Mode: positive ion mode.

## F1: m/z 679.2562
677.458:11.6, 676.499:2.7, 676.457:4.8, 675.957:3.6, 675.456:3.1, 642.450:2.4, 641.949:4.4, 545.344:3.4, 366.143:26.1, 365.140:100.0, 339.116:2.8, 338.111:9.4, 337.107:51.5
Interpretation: Candidate ion formulas, none certain: C40H39O10+, score 0.14. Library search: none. Eluted at 516 s.

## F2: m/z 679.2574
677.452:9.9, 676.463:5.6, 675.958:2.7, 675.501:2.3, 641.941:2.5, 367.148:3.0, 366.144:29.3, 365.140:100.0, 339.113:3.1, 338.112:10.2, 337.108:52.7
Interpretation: Candidate ion formulas, none certain: C31H44NaO15+, score 0.09. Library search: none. Eluted at 518 s.

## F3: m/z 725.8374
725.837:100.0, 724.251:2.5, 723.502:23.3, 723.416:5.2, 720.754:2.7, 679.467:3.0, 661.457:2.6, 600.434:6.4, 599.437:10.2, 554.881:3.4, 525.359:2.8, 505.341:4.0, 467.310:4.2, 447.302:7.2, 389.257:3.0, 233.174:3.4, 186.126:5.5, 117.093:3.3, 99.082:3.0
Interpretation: Low-mass fragments fit 117.093 C6H13O2+, 99.082 C6H11O+. No formula scored well. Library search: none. Eluted at 550 s.

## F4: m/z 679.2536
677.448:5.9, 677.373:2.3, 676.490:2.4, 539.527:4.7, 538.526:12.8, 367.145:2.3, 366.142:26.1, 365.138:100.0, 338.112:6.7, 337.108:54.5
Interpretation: Candidate ion formulas, none certain: C40H39O10+, score 0.17. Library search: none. Eluted at 551 s.

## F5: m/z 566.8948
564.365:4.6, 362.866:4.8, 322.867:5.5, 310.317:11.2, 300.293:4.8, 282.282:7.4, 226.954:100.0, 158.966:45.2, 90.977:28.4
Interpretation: Likely inorganic or metal-containing ion. Eluted at 576 s.

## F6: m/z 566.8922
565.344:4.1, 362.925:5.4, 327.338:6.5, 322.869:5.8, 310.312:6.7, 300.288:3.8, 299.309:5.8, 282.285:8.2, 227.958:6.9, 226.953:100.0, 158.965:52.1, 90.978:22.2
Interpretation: Likely inorganic or metal-containing ion. Eluted at 579 s.

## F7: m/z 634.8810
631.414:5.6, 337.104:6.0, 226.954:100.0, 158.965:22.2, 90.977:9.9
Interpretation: Likely inorganic or metal-containing ion. Eluted at 591 s.

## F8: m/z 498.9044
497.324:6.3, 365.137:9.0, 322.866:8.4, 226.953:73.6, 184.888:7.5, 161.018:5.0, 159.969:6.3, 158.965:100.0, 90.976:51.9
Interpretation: Likely salt cluster ion: C7H3O10F6Na6+. Eluted at 594 s.

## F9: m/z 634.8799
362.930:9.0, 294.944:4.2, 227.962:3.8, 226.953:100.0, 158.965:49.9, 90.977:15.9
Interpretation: Likely inorganic or metal-containing ion. Eluted at 596 s.

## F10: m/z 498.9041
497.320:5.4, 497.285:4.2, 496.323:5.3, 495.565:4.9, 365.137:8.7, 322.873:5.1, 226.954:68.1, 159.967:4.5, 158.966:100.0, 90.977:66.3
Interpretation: Likely salt cluster ion: C7H3O10F6Na6+. Eluted at 599 s.

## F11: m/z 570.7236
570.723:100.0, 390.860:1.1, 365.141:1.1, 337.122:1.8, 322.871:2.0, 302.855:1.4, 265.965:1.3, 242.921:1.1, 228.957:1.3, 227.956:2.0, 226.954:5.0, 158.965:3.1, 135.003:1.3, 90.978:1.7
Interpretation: Likely inorganic or metal-containing ion. Eluted at 600 s.

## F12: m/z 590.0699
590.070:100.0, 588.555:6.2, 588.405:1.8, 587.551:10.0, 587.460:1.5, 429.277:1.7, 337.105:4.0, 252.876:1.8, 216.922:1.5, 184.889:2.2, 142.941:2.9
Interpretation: Likely inorganic or metal-containing ion. Eluted at 610 s.

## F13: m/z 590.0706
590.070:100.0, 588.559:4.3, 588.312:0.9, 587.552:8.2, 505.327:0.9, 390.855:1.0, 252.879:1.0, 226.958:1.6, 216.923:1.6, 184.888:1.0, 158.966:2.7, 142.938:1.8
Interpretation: Likely inorganic or metal-containing ion. Eluted at 611 s.

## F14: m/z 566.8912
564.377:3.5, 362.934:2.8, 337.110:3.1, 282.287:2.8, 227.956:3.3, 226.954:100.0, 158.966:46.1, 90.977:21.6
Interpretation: Likely inorganic or metal-containing ion. Eluted at 612 s.

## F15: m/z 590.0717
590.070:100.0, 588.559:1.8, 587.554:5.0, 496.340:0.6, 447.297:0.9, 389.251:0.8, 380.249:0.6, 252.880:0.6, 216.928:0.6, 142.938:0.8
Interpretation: Likely inorganic or metal-containing ion. Eluted at 613 s.

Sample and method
Sample origin: Homo sapiens
Mass spectrometer: impact
Extract: methanol-water (1:1)
Clinical group: type 1 diabetes
Method: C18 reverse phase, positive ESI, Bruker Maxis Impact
Material: feces
Title: SEED Grants - - Fecal
Tags: GNPS, SEED Grants, Metabolomics, Fecal
